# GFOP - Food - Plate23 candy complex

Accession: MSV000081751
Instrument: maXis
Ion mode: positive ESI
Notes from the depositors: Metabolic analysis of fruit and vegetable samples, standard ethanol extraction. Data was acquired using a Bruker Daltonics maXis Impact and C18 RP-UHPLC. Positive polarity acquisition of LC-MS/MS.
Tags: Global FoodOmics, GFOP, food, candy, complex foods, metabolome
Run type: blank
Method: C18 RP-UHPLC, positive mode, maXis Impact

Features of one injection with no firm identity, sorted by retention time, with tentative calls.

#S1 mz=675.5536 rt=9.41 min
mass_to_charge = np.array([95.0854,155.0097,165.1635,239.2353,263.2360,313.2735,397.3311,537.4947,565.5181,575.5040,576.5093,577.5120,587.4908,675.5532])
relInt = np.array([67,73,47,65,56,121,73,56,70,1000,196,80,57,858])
ion = ["C7H11+","","C12H21+","C16H31O+","C18H31O+","C19H37O3+","C24H45O4+","","","C37H67O4+","","","","C40H76NaO6+ precursor"]
Best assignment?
Best ion formula, uncertain: C40H76NaO6+.

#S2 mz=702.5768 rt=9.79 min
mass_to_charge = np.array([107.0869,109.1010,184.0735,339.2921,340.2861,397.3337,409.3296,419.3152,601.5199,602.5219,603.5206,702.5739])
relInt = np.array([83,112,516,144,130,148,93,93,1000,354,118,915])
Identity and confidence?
Candidate ion formulas, none certain: C42H76N3O5+ (score 0.14, explains 94%). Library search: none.

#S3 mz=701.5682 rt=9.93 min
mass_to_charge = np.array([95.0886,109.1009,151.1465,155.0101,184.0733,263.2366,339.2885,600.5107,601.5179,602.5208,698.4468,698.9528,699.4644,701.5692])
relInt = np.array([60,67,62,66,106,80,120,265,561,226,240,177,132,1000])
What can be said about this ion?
No formula scored well. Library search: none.

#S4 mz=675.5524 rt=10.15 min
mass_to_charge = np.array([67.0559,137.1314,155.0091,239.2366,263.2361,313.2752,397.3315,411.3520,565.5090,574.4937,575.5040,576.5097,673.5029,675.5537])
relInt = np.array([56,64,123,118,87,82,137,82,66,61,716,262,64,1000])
ion = ["","C10H17+","","C16H31O+","C18H31O+","","C24H45O4+","","","","C37H67O4+","","","C40H76NaO6+ precursor"]
Which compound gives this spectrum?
Best ion formula, uncertain: C40H76NaO6+.

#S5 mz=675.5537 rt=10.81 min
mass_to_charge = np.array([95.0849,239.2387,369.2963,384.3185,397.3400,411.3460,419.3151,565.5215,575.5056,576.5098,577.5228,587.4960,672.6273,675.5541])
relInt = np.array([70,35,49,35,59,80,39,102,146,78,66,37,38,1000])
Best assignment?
Best ion formula, uncertain: C40H76NaO6+.

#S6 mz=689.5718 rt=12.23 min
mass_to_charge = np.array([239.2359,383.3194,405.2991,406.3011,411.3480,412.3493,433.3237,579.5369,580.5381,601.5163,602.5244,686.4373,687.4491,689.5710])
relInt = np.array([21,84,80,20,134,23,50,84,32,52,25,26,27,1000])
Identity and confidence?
Best ion formula, uncertain: C41H78NaO6+. A better scan would help confirm this.
